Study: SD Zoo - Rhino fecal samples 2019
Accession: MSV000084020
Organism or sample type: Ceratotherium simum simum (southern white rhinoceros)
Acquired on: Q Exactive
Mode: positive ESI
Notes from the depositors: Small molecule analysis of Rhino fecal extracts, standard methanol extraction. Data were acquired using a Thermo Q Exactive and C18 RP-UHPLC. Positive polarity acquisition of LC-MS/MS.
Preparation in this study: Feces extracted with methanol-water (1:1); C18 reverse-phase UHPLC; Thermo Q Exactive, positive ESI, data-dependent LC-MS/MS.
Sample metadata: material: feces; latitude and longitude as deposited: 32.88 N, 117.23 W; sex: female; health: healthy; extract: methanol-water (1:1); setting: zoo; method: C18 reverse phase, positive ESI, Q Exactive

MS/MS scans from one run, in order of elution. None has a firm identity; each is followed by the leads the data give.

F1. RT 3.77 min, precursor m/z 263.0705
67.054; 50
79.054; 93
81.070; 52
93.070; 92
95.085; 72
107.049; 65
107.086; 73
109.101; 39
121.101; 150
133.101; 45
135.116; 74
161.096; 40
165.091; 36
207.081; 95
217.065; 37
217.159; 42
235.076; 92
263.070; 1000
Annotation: Best ion formula, uncertain: C17H11O3+.

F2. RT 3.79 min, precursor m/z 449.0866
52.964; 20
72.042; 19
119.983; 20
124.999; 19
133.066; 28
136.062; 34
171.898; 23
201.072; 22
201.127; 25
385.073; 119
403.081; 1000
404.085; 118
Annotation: Best ion formula, uncertain: C24H17O9+. A better scan would help confirm this.
Peak assignments: 403.081 C23H15O7+

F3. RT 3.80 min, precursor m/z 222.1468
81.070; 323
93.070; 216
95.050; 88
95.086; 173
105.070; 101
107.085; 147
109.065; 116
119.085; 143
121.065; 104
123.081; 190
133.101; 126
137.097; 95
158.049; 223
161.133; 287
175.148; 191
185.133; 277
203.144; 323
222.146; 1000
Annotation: Fragments with one fitting formula: 119.085 C9H11+, 109.065 C7H9O+, 107.085 C8H11+, 105.070 C8H9+, 95.086 C7H11+, 81.070 C6H9+.

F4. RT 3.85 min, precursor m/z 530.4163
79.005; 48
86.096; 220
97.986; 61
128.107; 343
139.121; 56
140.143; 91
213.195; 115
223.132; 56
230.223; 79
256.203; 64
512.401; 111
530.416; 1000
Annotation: Likely formula C28H55N3O6 ([M+H]+, ion C28H56N3O6+). A better scan would help confirm this.
Peak assignments: 530.416 C28H56N3O6+ precursor; 256.203 C13H26N3O2+; 230.223 C12H28N3O+; 223.132 C13H19O3+; 213.195 C12H25N2O+; 140.143 C9H18N+; 128.107 C7H14NO+; 86.096 C5H12N+; 79.005 C4HNO+•

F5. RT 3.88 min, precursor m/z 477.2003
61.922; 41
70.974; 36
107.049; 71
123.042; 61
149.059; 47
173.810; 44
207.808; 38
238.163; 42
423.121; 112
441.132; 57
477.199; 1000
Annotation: The ion is C25H30N2NaO6+. Another ion of the same compound would help confirm this.

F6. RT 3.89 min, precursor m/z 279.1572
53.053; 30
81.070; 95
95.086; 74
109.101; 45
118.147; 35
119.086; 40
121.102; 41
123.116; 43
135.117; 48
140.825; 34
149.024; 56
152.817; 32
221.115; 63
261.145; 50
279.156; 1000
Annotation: Best ion formula, uncertain: C14H24NaO4+. A better scan would help confirm this.
Peak assignments: 279.156 C14H24NaO4+ precursor; 261.145 C14H22NaO3+; 221.115 C11H18NaO3+; 135.117 C10H15+; 123.116 C9H15+; 121.102 C9H13+; 119.086 C9H11+; 109.101 C8H13+; 95.086 C7H11+; 81.070 C6H9+

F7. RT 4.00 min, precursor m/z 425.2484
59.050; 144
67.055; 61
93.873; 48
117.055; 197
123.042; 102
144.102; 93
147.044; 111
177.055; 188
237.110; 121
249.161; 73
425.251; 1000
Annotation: Fragments with one fitting formula: 144.102 C7H14NO2+, 117.055 C5H9O3+, 67.055 C5H7+, 59.050 C3H7O+.

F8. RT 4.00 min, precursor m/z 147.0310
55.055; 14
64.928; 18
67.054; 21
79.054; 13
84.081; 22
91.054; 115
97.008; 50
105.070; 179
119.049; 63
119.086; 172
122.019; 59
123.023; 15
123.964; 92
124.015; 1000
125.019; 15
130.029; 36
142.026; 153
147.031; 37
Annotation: Unassigned.

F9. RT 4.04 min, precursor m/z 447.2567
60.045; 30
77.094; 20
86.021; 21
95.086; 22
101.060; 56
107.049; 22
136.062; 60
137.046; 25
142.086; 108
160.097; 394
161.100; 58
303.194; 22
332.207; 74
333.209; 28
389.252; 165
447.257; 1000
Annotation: Best ion formula, uncertain: C20H40NaO9+. Another ion of the same compound would help confirm this.

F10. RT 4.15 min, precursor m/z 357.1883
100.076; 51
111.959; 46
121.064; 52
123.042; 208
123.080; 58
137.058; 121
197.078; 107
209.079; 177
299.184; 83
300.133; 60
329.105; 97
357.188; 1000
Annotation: Best ion formula, uncertain: C16H30NaO7+. A better scan would help confirm this.
Peak assignments: 357.188 C16H30NaO7+ precursor; 299.184 C16H27O5+; 209.079 C9H14NaO4+; 197.078 C8H14NaO4+; 137.058 C6H10NaO2+; 123.080 C8H11O+; 123.042 C5H8NaO2+

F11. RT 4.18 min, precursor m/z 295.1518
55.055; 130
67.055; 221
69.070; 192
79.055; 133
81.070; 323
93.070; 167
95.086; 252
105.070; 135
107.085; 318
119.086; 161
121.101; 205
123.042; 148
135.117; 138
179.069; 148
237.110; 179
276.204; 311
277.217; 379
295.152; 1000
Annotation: Likely formula C14H24O5 ([M+Na]+, ion C14H24NaO5+). A better scan would help confirm this.
Peak assignments: 295.152 C14H24NaO5+ precursor; 237.110 C11H18NaO4+; 179.069 C8H12NaO3+; 135.117 C10H15+; 123.042 C5H8NaO2+; 121.101 C9H13+; 119.086 C9H11+; 107.085 C8H11+; 105.070 C8H9+; 95.086 C7H11+; 93.070 C7H9+; 81.070 C6H9+; 79.055 C6H7+; 69.070 C5H9+; 67.055 C5H7+; 55.055 C4H7+

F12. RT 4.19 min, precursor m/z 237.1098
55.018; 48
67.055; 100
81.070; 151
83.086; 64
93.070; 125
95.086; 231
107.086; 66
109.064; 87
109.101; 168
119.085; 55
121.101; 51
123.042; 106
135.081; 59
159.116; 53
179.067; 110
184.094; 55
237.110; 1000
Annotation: Best ion formula, uncertain: C11H18NaO4+. This spectrum alone may not be enough to confirm it.
Peak assignments: 237.110 C11H18NaO4+ precursor; 179.067 C8H12NaO3+; 135.081 C9H11O+; 123.042 C5H8NaO2+; 121.101 C9H13+; 119.085 C9H11+; 109.101 C8H13+; 109.064 C7H9O+; 107.086 C8H11+; 95.086 C7H11+; 93.070 C7H9+; 83.086 C6H11+; 81.070 C6H9+; 67.055 C5H7+; 55.018 C3H3O+

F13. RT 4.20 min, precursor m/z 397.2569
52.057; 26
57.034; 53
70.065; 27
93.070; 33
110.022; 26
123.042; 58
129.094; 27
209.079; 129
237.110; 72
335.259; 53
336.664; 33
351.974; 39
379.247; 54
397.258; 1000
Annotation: Neutral losses: H2O to 379.247. Fragments with one fitting formula: 93.070 C7H9+, 70.065 C4H8N+, 57.034 C3H5O+. Possible markers: 70.065 (proline immonium).

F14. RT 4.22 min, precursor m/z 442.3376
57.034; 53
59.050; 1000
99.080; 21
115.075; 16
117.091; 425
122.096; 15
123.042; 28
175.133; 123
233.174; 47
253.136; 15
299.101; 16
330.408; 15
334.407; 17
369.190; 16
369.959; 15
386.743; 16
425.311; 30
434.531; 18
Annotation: Likely PPG (7), CC(O)COC(C)COC(C)COC(C)COC(C)COC(C)COC(C)CO (C21H44O8, [M+NH4]+). Class: Organooxygen compounds.
Peak assignments: 233.174 C12H25O4+; 175.133 C9H19O3+; 117.091 C6H13O2+; 59.050 C3H7O+; 57.034 C3H5O+
Ranked candidates for C21H44O8 [M+NH4]+: PPG (7), CC(O)COC(C)COC(C)COC(C)COC(C)COC(C)COC(C)CO (85%); CC(O)COCC(C)OCC(C)OCC(C)OCC(C)OCC(C)OCC(C)O (3%); other (12%)

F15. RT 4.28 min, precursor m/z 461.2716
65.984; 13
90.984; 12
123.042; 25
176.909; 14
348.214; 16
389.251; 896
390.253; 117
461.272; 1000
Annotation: Likely formula C21H42O9 ([M+Na]+, ion C21H42NaO9+).
Peak assignments: 461.272 C21H42NaO9+ precursor; 389.251 C18H38NaO7+
Ranked candidates for C21H42O9 [M+Na]+: CC(O)COC(C)COC(C)COC(C)COC(C)COC(C)COCCC(=O)O (24%); CC(O)COC(C)COC(C)COC(C)COC(C)COC(C)COC(C)C(=O)O (in silico) (11%); other (65%)

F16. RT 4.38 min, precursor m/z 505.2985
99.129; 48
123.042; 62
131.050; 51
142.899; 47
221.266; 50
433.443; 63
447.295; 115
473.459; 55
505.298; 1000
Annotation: Best ion formula, uncertain: C23H46NaO10+. Another ion of the same compound would help confirm this.

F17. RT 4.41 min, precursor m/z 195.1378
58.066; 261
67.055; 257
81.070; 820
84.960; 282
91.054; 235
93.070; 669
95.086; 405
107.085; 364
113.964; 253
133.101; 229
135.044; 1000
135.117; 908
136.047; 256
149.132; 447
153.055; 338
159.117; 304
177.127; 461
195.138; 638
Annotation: The ion is C12H19O2+.
Peak assignments: 195.138 C12H19O2+ precursor; 177.127 C12H17O+; 159.117 C12H15+; 149.132 C11H17+; 135.117 C10H15+; 133.101 C10H13+; 107.085 C8H11+; 95.086 C7H11+; 93.070 C7H9+; 91.054 C7H7+; 81.070 C6H9+; 67.055 C5H7+

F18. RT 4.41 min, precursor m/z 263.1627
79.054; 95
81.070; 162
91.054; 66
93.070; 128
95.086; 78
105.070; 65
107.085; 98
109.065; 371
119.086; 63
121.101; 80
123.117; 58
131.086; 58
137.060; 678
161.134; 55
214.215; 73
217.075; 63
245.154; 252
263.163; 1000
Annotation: Best ion formula, uncertain: C16H23O3+.
Peak assignments: 263.163 C16H23O3+ precursor; 245.154 C16H21O2+; 161.134 C12H17+; 137.060 C8H9O2+; 131.086 C10H11+; 123.117 C9H15+; 121.101 C9H13+; 119.086 C9H11+; 109.065 C7H9O+; 107.085 C8H11+; 105.070 C8H9+; 95.086 C7H11+; 93.070 C7H9+; 91.054 C7H7+; 81.070 C6H9+; 79.054 C6H7+

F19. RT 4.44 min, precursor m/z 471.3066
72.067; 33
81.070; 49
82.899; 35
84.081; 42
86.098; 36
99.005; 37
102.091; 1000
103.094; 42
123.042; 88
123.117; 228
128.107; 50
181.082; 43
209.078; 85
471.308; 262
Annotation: Best ion formula, uncertain: C24H43N2O7+.
Peak assignments: 471.308 C24H43N2O7+ precursor; 181.082 C5H13N2O5+; 128.107 C7H14NO+; 123.117 C9H15+; 102.091 C5H12NO+; 84.081 C5H10N+; 81.070 C6H9+

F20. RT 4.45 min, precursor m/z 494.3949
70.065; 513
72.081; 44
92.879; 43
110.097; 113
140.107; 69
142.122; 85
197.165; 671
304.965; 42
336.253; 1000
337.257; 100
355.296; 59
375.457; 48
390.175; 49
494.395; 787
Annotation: Tentative formulas, best first: C28H52N3O4+ 0.74. The first would be C28H51N3O4 as [M+H]+. Under C28H52N3O4+: assigned ions: 355.296 C20H39N2O3+, 336.253 C20H34NO3+, 197.165 C11H21N2O+, 142.122 C8H16NO+, 140.107 C8H14NO+, 110.097 C7H12N+, 72.081 C4H10N+, 70.065 C4H8N+.

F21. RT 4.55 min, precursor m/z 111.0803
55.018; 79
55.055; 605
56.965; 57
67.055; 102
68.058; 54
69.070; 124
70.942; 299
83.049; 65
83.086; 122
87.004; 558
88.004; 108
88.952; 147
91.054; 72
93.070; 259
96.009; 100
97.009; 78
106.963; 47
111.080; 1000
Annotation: The ion is C7H11O+.

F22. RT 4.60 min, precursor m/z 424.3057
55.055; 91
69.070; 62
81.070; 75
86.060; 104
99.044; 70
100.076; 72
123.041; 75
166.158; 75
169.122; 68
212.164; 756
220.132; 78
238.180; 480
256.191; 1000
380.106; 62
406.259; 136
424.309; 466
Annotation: Best ion formula, uncertain: C24H42NO5+.
Peak assignments: 424.309 C24H42NO5+ precursor; 256.191 C14H26NO3+; 238.180 C14H24NO2+; 212.164 C12H22NO2+; 169.122 C10H17O2+; 166.158 C11H20N+; 100.076 C5H10NO+; 99.044 C5H7O2+; 86.060 C4H8NO+; 81.070 C6H9+; 69.070 C5H9+; 55.055 C4H7+

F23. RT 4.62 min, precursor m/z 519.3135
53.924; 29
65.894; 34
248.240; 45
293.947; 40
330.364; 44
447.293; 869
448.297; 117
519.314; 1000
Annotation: Tentatively CCCCCCCOCCOCCOCCOCCOCCOCCOCCOCCC(=O)O (C24H48O10, [M+Na]+). A better scan would help confirm this.
Peak assignments: 519.314 C24H48NaO10+ precursor; 447.293 C21H44NaO8+
Ranked candidates for C24H48O10 [M+Na]+: CCCCCCCOCCOCCOCCOCCOCCOCCOCCOCCC(=O)O (58%); other (42%)

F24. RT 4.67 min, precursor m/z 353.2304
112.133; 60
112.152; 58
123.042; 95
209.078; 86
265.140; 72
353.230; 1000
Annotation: Best ion formula, uncertain: C18H34NaO5+.
Peak assignments: 353.230 C18H34NaO5+ precursor; 265.140 C13H22NaO4+; 209.078 C9H14NaO4+; 123.042 C5H8NaO2+

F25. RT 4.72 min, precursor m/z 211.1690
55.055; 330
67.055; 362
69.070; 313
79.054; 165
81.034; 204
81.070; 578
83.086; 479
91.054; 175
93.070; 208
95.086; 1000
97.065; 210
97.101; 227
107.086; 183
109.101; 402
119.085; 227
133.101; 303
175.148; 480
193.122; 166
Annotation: Likely the lipid FA 13:1;O (C13H24O3, [M+H-H2O]+).
Peak assignments: 175.148 C13H19+; 133.101 C10H13+; 109.101 C8H13+; 107.086 C8H11+; 97.101 C7H13+; 97.065 C6H9O+; 95.086 C7H11+; 93.070 C7H9+; 91.054 C7H7+; 83.086 C6H11+; 81.070 C6H9+; 81.034 C5H5O+; 79.054 C6H7+; 69.070 C5H9+; 67.055 C5H7+; 55.055 C4H7+
